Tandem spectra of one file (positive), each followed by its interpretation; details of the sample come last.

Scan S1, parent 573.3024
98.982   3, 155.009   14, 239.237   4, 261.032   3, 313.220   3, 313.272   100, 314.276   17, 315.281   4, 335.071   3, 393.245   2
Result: Likely the lipid LPI 16:0 (C25H49O12P, [M+H]+). Eluted at 6.8 min.
Peak assignments: 155.009 C3H8O5P+; 313.272 C19H37O3+

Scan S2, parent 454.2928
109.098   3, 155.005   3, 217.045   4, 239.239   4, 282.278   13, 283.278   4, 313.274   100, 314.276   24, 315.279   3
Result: The ion is C21H45NO7P+. This scan alone may not settle the call. Eluted at 7.0 min.

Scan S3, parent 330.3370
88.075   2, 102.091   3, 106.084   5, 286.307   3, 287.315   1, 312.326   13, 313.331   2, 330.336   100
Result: Fragments with one fitting formula: 106.084 C4H12NO2+, 102.091 C5H12NO+, 88.075 C4H10NO+. Eluted at 7.1 min.

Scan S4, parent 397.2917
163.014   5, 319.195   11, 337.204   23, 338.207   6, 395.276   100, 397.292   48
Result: Best ion formula, uncertain: C21H42NaO5+. Another ion of the same compound would help confirm this. Eluted at 7.2 min.

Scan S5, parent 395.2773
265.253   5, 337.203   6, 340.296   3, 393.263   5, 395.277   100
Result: Best ion formula, uncertain: C23H39O5+. This scan alone may not settle the call. Eluted at 7.3 min.

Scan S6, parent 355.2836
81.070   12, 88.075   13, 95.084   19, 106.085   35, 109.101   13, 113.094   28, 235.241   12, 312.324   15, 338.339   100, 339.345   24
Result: The ion is C21H39O4+. This scan alone may not settle the call. Some main peaks are unassigned, so the spectrum may be mixed. Eluted at 7.3 min.

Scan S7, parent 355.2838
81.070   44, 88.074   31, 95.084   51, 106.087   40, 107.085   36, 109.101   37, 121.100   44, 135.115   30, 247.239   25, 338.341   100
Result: The ion is C21H39O4+. This scan alone may not settle the call. Eluted at 7.3 min.

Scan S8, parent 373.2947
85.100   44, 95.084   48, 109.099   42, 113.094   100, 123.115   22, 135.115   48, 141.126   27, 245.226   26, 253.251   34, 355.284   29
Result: Ion C21H41O5+, likely [M+H]+ of C21H40O5; structure open. Eluted at 7.4 min.
Peak assignments: 85.100 C6H13+; 95.084 C7H11+; 109.099 C8H13+; 113.094 C7H13O+; 123.115 C9H15+; 135.115 C10H15+; 141.126 C9H17O+; 253.251 C17H33O+

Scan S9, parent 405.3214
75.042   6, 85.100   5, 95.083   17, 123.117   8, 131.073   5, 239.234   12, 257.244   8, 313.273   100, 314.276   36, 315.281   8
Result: Candidate ion formulas, none certain: C23H41N4O2+ (69% of fragment height). Fragments with one fitting formula: 85.100 C6H13+. Eluted at 8.1 min.

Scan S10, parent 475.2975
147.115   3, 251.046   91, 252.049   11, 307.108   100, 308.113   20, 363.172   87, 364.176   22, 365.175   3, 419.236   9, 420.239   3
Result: Ion C28H44O4P+, likely [M+H]+ of C28H43O4P; structure open. Eluted at 8.2 min.

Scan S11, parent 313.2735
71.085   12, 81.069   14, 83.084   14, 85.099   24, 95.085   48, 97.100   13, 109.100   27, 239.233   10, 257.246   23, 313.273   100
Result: Fragments with one fitting formula: 109.100 C8H13+, 97.100 C7H13+, 95.085 C7H11+, 83.084 C6H11+, 81.069 C6H9+, 71.085 C5H11+. Eluted at 8.4 min.

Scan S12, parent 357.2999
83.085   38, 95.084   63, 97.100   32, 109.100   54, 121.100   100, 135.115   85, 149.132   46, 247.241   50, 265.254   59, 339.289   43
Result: Tentatively the lipid MG 18:1 (C21H40O4, [M+H]+). Another ion of the same compound would help confirm this. Eluted at 8.5 min.
Peak assignments: 83.085 C6H11+; 97.100 C7H13+; 109.100 C8H13+; 121.100 C9H13+; 135.115 C10H15+

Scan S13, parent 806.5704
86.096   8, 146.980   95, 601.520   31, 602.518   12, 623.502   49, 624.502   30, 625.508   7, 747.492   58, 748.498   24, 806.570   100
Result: Losses from the precursor: C3H9N to 747.492. Fragments with one fitting formula: 86.096 C5H12N+. Eluted at 8.9 min.

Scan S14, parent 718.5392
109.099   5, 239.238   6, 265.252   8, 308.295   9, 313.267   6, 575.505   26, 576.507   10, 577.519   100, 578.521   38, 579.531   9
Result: The ion is C39H77NO8P+. Eluted at 9.3 min.

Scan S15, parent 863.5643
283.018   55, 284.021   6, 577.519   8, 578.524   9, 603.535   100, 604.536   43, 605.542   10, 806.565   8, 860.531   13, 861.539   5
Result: Best ion formula, uncertain: C45H84O13P+. Eluted at 9.3 min.

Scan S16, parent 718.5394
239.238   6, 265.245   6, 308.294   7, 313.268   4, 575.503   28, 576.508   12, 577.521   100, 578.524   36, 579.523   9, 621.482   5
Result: The ion is C39H77NO8P+. This scan alone may not settle the call. Eluted at 9.3 min.

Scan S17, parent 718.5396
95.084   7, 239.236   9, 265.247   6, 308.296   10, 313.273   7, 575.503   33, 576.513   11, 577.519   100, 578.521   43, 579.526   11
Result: The ion is C39H77NO8P+. Eluted at 9.3 min.

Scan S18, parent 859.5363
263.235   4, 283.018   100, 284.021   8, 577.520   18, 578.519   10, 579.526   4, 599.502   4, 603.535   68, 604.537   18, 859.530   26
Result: Best ion formula, uncertain: C43H81NaO13P+. Eluted at 9.3 min.
Peak assignments: 263.235 C18H31O+; 859.530 precursor

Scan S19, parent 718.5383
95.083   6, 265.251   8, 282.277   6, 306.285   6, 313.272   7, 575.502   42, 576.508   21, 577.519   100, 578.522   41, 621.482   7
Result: The ion is C39H77NO8P+. Eluted at 9.4 min.

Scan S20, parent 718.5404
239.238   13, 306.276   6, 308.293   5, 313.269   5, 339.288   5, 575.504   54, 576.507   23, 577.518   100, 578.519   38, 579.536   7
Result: The ion is C39H77NO8P+. Eluted at 9.4 min.

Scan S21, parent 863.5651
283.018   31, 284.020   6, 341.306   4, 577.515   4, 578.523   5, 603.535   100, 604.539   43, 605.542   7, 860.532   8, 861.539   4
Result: Best ion formula, uncertain: C45H84O13P+. Eluted at 9.4 min.

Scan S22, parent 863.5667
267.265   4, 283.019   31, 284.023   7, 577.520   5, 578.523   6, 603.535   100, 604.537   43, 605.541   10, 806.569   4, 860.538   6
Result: Best ion formula, uncertain: C45H84O13P+. Another ion of the same compound would help confirm this. Eluted at 9.4 min.

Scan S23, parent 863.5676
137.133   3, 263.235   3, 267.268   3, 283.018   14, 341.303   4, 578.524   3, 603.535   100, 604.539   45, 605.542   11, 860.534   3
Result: Best ion formula, uncertain: C45H84O13P+. Eluted at 9.9 min.

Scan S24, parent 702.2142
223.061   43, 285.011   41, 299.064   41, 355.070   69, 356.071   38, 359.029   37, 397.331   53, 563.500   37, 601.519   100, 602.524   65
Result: Reads as siloxane background ion. This scan alone may not settle the call. Eluted at 10.1 min.

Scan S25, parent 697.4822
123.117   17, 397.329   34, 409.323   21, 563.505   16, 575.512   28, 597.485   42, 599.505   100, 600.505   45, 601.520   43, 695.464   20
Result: The ion is C39H70O8P+. This scan alone may not settle the call. Eluted at 10.1 min.

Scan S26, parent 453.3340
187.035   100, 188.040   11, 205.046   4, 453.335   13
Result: Best ion formula, uncertain: C28H46NaO3+. Eluted at 10.6 min.
Candidates for C28H46O3 [M+Na]+, with the chance of each: Cc1c(O)cc2c(c1C=O)OC(C)(CCCC(C)CCCC(C)CCCC(C)C)CC2, p=0.11; Cc1cc(O)c(C=O)c2c1OC(C)(CCCC(C)CCCC(C)CCCC(C)C)CC2, p=0.10; CC(=O)c1c(O)ccc2c1OC(C)(CCCC(C)CCCC(C)CCCC(C)C)CC2, p=0.06; CC(=O)c1cc2c(cc1O)OC(C)(CCCC(C)CCCC(C)CCCC(C)C)CC2, p=0.04; none of these, p=0.69
Peak assignments: 187.035 C9H8NaO3+

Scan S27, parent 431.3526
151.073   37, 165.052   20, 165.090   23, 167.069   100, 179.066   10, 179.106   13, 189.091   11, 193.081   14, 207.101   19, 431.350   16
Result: Best ion formula, uncertain: C28H47O3+. This scan alone may not settle the call. Eluted at 10.6 min.
Peak assignments: 151.073 C9H11O2+; 165.090 C10H13O2+; 167.069 C9H11O3+; 207.101 C12H15O3+; 431.350 precursor

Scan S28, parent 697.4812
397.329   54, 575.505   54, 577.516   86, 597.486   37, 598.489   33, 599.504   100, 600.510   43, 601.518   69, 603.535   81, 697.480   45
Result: The ion is C39H70O8P+. This scan alone may not settle the call. Eluted at 10.7 min.

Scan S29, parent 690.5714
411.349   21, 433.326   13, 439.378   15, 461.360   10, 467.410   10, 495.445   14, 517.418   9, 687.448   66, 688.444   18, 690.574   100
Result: Best ion formula, uncertain: C41H78NaO6+. The selected precursor is its M+1 isotope peak. Eluted at 11.8 min.

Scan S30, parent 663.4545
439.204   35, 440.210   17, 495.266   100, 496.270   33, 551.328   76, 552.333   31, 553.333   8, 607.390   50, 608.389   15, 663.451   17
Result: The ion is C42H64O4P+. This scan alone may not settle the call. Eluted at 11.8 min.

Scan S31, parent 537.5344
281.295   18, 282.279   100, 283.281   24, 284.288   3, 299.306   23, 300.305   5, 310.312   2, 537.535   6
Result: Best ion formula, uncertain: C34H69N2O2+. This scan alone may not settle the call. Eluted at 11.9 min.

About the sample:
Source given for the study: food metagenome
Instrument: maXis
Preparation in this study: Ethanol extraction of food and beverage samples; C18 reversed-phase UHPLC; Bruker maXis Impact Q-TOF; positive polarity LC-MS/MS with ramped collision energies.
Study design: A reference collection of about 3500 food and beverage samples from the Global FoodOmics Project, analysed by untargeted LC-MS/MS to support a food-specific spectral search tool. The runs are not arranged as a controlled experiment with comparison groups.
Material: food and beverage
Method: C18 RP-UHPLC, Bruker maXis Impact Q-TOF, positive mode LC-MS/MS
Extract: ethanol
Data set: Global Foodomics dataset 3500
Tags: food
